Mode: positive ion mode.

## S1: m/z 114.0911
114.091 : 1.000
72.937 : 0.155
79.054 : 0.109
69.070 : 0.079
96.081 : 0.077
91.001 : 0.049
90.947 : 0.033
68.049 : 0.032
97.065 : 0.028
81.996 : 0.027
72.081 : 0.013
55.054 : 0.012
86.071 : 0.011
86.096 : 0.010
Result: C6H12NO+; most likely C6H11NO as [M+H]+. No structure assigned. Retention 5.9 min.
Chance of each structure: 0.34 Caprolactam, OC1=NCCCCC1 as [M+H]+; 0.04 Aminocaproic acid, NCCCCCC(=O)O as [M+H-H2O]+; 0.62 other
Fragment ions: m/z 114.091 precursor; m/z 97.065 C6H9O+ loss of NH3; m/z 96.081 C6H10N+ loss of H2O; m/z 86.096 C5H12N+ loss of CO; m/z 79.054 C6H7+ loss of H2O + NH3; m/z 72.081 C4H10N+ loss of C2H2O; m/z 69.070 C5H9+ loss of CH3NO; m/z 68.049 C4H6N+ loss of C2H6O; m/z 55.054 C4H7+ loss of C2H5NO

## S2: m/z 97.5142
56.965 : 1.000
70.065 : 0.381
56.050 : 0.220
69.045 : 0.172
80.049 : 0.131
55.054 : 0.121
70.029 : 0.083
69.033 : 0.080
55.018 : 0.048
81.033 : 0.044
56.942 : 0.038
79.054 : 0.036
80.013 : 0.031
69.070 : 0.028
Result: Unassigned. Retention 5.9 min.

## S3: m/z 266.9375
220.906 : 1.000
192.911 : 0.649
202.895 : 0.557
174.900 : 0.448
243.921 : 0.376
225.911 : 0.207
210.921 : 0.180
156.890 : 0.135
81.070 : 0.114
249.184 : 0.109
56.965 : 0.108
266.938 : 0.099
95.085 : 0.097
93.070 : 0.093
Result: Reads as inorganic or metal-containing ion. Retention 5.9 min.

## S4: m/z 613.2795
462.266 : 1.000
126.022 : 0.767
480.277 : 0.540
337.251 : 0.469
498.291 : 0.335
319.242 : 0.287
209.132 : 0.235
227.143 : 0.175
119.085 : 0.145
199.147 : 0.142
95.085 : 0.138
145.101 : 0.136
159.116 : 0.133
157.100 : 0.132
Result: Ion formula C26H49N2O10S2+; adduct and structure open. Class: Steroids and steroid derivatives. Retention 5.9 min.
Fragment ions: m/z 498.291 C23H48NO6S2+ loss of C3HNO4; m/z 319.242 C24H31+; m/z 227.143 C16H19O+; m/z 199.147 C15H19+; m/z 159.116 C12H15+; m/z 157.100 C12H13+; m/z 145.101 C11H13+; m/z 126.022 C2H8NO3S+; m/z 119.085 C9H11+; m/z 95.085 C7H11+

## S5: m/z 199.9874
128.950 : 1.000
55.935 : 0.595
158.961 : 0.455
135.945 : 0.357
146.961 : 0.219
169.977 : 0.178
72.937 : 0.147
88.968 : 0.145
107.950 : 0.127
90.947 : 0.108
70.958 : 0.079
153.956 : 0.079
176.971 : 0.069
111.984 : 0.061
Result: Reads as inorganic or metal-containing ion. Retention 5.9 min.

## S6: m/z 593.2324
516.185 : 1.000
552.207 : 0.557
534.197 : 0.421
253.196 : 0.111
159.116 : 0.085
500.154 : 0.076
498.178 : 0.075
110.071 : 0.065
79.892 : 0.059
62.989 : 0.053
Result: Fragments with one fitting formula: 159.116 C12H15+, 110.071 C5H8N3+. Retention 6.0 min.

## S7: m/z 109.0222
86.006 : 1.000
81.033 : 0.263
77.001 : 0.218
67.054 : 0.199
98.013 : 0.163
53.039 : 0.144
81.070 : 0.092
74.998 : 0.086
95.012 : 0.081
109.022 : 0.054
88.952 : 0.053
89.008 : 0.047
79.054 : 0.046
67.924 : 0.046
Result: No annotation. Retention 6.0 min.

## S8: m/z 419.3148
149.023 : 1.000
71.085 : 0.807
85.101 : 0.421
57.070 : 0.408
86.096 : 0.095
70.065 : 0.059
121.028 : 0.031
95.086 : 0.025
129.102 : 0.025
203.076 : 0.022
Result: C26H43O4+; most likely C26H42O4 as [M+H]+. No structure assigned. Class: Benzene and substituted derivatives. Retention 6.0 min.
Chance of each structure for C26H42O4 [M+H]+: 0.30 Diisononyl phthalate, CC(C)CCCCCCOC(=O)c1ccccc1C(=O)OCCCCCCC(C)C; 0.05 Bis(3,5,5-trimethylhexyl) phthalate, CC(CCOC(=O)c1ccccc1C(=O)OCCC(C)CC(C)(C)C)CC(C)(C)C; 0.03 bis(2,4-dimethylheptyl) benzene-1,2-dicarboxylate, CCCC(C)CC(C)COC(=O)c1ccccc1C(=O)OCC(C)CC(C)CCC; 0.62 other
Fragment ions: m/z 149.023 C8H5O3+; m/z 85.101 C6H13+; m/z 71.085 C5H11+; m/z 57.070 C4H9+

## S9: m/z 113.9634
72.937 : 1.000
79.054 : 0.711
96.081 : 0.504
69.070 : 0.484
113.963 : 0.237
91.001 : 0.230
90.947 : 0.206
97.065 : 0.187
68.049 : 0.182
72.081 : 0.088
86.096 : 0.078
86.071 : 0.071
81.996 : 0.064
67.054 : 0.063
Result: Reads as iron adduct ion (FeC2H4NO+). Retention 6.0 min.

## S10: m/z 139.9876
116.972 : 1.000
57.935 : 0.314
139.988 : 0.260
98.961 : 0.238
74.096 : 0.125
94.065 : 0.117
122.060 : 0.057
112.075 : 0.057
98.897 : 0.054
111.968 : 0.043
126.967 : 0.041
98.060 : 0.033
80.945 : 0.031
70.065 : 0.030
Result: Reads as inorganic or metal-containing ion. This scan alone may not settle the call. Retention 6.0 min.

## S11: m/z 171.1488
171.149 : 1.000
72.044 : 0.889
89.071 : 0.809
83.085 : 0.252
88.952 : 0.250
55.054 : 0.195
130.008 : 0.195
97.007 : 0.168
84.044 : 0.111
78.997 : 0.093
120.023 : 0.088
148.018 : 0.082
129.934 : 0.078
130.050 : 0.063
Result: C9H19N2O+; most likely C9H18N2O as [M+H]+. No structure assigned. Retention 6.0 min.
Chance of each structure for C9H18N2O [M+H]+: 0.25 3-Cyclohexyl-1,1-dimethylurea, CN(C)C(=O)NC1CCCCC1; 0.75 other
Fragment ions: m/z 171.149 precursor; m/z 89.071 C3H9N2O+ loss of C6H10; m/z 84.044 C4H6NO+ loss of C5H13N; m/z 83.085 C6H11+ loss of C3H8N2O; m/z 72.044 C3H6NO+ loss of C6H13N; m/z 55.054 C4H7+ loss of C5H12N2O

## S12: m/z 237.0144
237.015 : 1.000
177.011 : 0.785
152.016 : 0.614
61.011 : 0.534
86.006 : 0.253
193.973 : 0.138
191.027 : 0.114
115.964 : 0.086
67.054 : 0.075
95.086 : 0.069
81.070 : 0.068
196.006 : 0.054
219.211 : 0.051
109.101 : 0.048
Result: [M+H]+ of C10H8N2OS2; best candidate, uncertain: 2-(4,5-dihydro-1,3-thiazol-2-yl)-1,3-benzothiazol-6-ol, Oc1ccc2nc(C3=NCCS3)sc2c1. Class: Benzothiazoles. Retention 6.0 min.
Chance of each structure for C10H8N2OS2 [M+H]+: 0.52 2-(4,5-dihydro-1,3-thiazol-2-yl)-1,3-benzothiazol-6-ol, Oc1ccc2nc(C3=NCCS3)sc2c1; 0.04 2-(4,5-dihydro-1,3-thiazol-2-yl)-1,2-benzothiazol-3-one, O=c1c2ccccc2sn1C1=NCCS1; 0.04 2-(4,5-dihydro-1,3-thiazol-2-yl)-1,3-benzothiazol-4-ol, Oc1cccc2sc(C3=NCCS3)nc12; 0.40 other
Fragment ions: m/z 237.015 precursor; m/z 191.027 C9H7N2OS+ loss of CH2S; m/z 177.011 C8H5N2OS+ loss of C2H4S; m/z 152.016 C7H6NOS+ loss of C3H3NS; m/z 86.006 C3H4NS+ loss of C7H5NOS; m/z 61.011 C2H5S+ loss of C8H4N2OS

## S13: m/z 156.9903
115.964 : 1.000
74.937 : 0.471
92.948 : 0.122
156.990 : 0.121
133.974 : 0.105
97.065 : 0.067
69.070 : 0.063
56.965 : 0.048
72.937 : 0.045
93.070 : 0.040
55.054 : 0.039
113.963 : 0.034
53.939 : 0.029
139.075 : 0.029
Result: Reads as inorganic or metal-containing ion. Retention 6.0 min.

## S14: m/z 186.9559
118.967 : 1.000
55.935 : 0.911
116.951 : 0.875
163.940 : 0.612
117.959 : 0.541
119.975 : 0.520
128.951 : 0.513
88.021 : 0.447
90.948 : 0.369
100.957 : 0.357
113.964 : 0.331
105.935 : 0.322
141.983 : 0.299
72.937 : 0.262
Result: Reads as inorganic or metal-containing ion. Retention 6.0 min.

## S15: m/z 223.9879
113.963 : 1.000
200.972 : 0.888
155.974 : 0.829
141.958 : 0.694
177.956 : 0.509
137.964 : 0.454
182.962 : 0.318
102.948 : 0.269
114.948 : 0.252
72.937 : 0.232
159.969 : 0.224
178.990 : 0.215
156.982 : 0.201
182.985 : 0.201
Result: Reads as inorganic or metal-containing ion. Retention 6.1 min.

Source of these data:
Sample origin: Mus musculus
Acquired on: Q Exactive
Run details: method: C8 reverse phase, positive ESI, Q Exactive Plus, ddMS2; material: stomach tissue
Study: Mice GIMap Stomach Positive
MassIVE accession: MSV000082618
